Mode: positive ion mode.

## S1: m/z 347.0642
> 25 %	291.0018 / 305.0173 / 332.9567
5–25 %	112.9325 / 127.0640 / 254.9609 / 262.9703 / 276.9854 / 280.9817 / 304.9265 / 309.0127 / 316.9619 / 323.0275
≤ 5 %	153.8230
Mass differences fit C3H6 to 305.0173, C4H8 to 291.0018. Candidate ion formulas, none certain: C18H20BrO2+ 0.66. If C18H20BrO2+: peaks explained: 305.0173 C15H14BrO2+, 291.0018 C14H12BrO2+, 276.9854 C13H10BrO2+, 262.9703 C12H8BrO2+. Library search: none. Eluted at 1.8 min. Energy setting: 23.

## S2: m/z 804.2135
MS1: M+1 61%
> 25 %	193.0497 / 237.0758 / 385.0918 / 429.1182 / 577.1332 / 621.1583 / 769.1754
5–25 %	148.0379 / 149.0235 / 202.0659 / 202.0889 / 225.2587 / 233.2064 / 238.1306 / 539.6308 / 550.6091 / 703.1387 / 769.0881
C40H38NO17+; most likely C40H34O17 as [M+NH4]+. No structure assigned. Confidence 0.83. Eluted at 1.8 min. Energy setting: 23.
Fragment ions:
- m/z 769.1754 C40H33O16+ loss of H2O + NH3
- m/z 621.1583 C32H29O13+
- m/z 577.1332 C30H25O12+
- m/z 429.1182 C22H21O9+
- m/z 385.0918 C20H17O8+
- m/z 237.0758 C12H13O5+
- m/z 202.0659 C15H8N+
- m/z 193.0497 C10H9O4+
- m/z 149.0235 C8H5O3+
Candidates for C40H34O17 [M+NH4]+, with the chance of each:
- O=C(O)c1ccc(C(=O)OCCOC(=O)c2ccc(C(=O)OCCOC(=O)c3ccc(C(=O)OCCOC(=O)c4ccc(C(=O)OCCO)cc4)cc3)cc2)cc1 0.45
- other 0.55

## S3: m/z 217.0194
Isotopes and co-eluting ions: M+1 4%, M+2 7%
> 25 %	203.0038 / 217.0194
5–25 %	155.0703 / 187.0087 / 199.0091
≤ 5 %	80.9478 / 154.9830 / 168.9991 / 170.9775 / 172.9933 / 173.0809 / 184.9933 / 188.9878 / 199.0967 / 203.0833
Mass differences fit H2O to 199.0091, CH2O to 187.0087. Candidate ion formulas, none certain: C5H13O5S2+ 0.28; C7H10N2O2PS+ 0.24. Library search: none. Eluted at 1.8 min. Energy setting: 23.

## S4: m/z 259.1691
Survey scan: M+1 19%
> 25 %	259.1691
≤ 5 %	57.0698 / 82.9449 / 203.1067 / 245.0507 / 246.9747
The ion is C17H23O2+. This scan alone may not settle the call. Confidence 0.97. Eluted at 1.8 min. Energy setting: 23.
Fragment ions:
- m/z 259.1691 C17H23O2+ (precursor)
- m/z 203.1067 C13H15O2+ loss of C4H8
- m/z 57.0698 C4H9+

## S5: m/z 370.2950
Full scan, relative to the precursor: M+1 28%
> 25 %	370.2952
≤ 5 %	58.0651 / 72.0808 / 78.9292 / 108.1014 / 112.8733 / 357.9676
Ion formula probably C21H40NO4+. Confidence 0.68. Eluted at 1.8 min. Energy setting: 23.
Fragment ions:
- m/z 370.2952 C21H40NO4+ (precursor)
- m/z 72.0808 C4H10N+
- m/z 58.0651 C3H8N+

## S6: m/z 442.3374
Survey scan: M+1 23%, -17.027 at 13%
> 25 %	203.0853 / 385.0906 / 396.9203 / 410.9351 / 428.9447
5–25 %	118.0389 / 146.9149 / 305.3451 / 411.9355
Ion formula probably C21H48NO8+. This scan alone may not settle the call. Some main peaks are unassigned, so the spectrum may be mixed. Eluted at 1.8 min. Energy setting: 23.

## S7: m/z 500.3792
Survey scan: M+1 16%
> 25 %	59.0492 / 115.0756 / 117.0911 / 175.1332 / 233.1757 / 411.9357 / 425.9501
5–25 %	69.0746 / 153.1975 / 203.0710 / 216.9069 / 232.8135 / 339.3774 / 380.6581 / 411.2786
Likely PPG (8), CC(O)COC(C)COC(C)COC(C)COC(C)COC(C)COC(C)COC(C)CO (C24H50O9, [M+NH4]+). Confidence 0.77. Eluted at 1.8 min. Energy setting: 23.
Fragment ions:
- m/z 175.1332 C9H19O3+
- m/z 117.0911 C6H13O2+
- m/z 115.0756 C6H11O2+
- m/z 59.0492 C3H7O+
Candidates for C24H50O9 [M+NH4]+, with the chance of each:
- PPG (8), CC(O)COC(C)COC(C)COC(C)COC(C)COC(C)COC(C)COC(C)CO 0.77
- other 0.23

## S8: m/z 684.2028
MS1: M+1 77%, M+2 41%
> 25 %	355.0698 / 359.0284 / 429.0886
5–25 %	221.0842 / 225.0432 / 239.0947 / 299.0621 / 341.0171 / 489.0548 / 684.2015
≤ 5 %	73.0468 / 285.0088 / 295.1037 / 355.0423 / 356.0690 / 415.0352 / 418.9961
Likely siloxane background ion. Confidence 0.95. Eluted at 1.8 min. Energy setting: 23.

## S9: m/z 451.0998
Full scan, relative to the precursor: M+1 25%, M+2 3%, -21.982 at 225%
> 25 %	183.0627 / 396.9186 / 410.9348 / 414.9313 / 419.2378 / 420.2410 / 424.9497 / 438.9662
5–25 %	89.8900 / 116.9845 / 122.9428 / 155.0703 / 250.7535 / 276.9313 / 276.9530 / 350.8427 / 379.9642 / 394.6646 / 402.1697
Ion formula probably C22H20NaO9+. This ion alone may not settle the call. Some main peaks are unassigned, so the spectrum may be mixed. Eluted at 1.8 min. Energy setting: 23.

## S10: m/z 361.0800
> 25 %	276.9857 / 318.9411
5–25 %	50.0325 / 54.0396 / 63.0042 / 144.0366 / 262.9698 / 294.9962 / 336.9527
Candidate ion formulas, none certain: C20H16ClF2O2+ 0.10. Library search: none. Eluted at 1.8 min. Energy setting: 23.

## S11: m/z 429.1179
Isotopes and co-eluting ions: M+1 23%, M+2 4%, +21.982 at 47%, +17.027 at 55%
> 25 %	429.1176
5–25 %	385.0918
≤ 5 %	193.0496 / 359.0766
Ion formula probably C22H21O9+. Confidence 0.77. Eluted at 1.8 min. Energy setting: 23.
Fragment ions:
- m/z 429.1176 C22H21O9+ (precursor)
- m/z 385.0918 C20H17O8+ loss of C2H4O
- m/z 359.0766 C18H15O8+ loss of C4H6O
- m/z 193.0496 C10H9O4+

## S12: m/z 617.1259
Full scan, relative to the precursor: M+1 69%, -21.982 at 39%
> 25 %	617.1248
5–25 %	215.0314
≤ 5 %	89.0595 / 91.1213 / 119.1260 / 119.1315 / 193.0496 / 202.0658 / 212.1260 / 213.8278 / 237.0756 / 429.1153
Tentatively O=C(O)c1ccc(C(=O)OCCOC(=O)c2ccc(C(=O)OCCOC(=O)c3ccc(C(=O)OCCO)cc3)cc2)cc1 (C30H26O13, [M+Na]+). Confidence 0.63. Eluted at 1.9 min. Energy setting: 23.
Fragment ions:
- m/z 617.1248 C30H26NaO13+ (precursor)
- m/z 237.0756 C12H13O5+
- m/z 215.0314 C10H8NaO4+
- m/z 193.0496 C10H9O4+
- m/z 89.0595 C4H9O2+
Candidates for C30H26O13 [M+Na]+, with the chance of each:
- O=C(O)c1ccc(C(=O)OCCOC(=O)c2ccc(C(=O)OCCOC(=O)c3ccc(C(=O)OCCO)cc3)cc2)cc1 0.63
- other 0.37

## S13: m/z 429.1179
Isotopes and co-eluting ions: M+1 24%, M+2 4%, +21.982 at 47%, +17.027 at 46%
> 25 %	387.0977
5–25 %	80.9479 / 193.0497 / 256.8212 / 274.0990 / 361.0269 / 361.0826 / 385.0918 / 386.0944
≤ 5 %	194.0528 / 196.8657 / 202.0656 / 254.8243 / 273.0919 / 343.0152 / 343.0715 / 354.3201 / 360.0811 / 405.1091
Ion formula probably C22H21O9+. This scan alone may not settle the call. Some main peaks are unassigned, so the spectrum may be mixed. Eluted at 1.9 min. Energy setting: 23.

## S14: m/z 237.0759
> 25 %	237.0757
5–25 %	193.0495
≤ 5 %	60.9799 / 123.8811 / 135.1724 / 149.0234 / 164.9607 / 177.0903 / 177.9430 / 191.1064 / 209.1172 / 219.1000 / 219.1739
Ion formula probably C12H13O5+. This scan alone may not settle the call. Confidence 0.90. Eluted at 1.9 min. Energy setting: 23.
Fragment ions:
- m/z 237.0757 C12H13O5+ (precursor)
- m/z 193.0495 C10H9O4+ loss of C2H4O
- m/z 149.0234 C8H5O3+ loss of C4H8O2
Candidates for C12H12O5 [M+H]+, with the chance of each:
- O=C1OCCOCCOC(=O)c2ccc1cc2 0.21
- O=C1OCCOCCOC(=O)c2cccc1c2 0.04
- 8-methoxy-5-(methoxymethoxy)chromen-2-one, COCOc1ccc(OC)c2oc(=O)ccc12 0.03
- other 0.72

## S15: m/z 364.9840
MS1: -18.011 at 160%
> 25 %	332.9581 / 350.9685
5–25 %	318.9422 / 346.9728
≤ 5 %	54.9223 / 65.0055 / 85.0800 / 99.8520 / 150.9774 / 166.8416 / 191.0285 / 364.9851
Likely inorganic or metal-containing ion. Confidence 0.80. Eluted at 1.9 min. Energy setting: 23.

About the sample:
Sample origin: Homo sapiens
Mass spectrometer: Thermo Orbitrap Exploris 240
Preparation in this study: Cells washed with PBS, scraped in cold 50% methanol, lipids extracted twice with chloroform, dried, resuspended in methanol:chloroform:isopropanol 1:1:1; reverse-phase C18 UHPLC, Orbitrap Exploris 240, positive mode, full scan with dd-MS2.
Time: 24 hours post infection
Treatment: HCMV infection (TB40/E-GFP)
Material: cultured fibroblast cells
Strain: HFF-hTERT fibroblasts
Sample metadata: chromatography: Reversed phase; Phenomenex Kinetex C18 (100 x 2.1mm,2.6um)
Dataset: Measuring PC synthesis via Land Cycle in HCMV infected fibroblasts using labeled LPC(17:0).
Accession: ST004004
